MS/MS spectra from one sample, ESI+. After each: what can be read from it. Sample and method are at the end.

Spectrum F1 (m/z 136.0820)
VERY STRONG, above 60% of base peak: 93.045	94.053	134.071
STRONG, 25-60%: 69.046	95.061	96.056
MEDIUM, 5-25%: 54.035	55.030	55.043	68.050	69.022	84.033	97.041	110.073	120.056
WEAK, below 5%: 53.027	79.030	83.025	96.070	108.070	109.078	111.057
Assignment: No formula scored well. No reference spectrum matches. Eluted at 12.1 min.

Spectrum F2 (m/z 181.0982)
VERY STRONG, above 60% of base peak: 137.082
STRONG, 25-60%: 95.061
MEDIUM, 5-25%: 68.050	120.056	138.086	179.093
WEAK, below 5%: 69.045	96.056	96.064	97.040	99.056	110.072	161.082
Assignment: By mass alone: 95.061 C5H7N2+, 68.050 C4H6N+. No formula scored well. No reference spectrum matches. Eluted at 12.2 min.

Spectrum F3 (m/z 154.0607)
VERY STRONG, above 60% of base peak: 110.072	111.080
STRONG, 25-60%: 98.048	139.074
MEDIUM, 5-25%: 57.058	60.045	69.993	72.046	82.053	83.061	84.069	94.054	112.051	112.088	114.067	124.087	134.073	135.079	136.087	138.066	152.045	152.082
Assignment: Tentative composition C6H8N3O2+. Much of the strong signal is not assigned to this ion. Eluted at 12.1 min.

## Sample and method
Source given for the study: Law enforcement seizures, Powder
Run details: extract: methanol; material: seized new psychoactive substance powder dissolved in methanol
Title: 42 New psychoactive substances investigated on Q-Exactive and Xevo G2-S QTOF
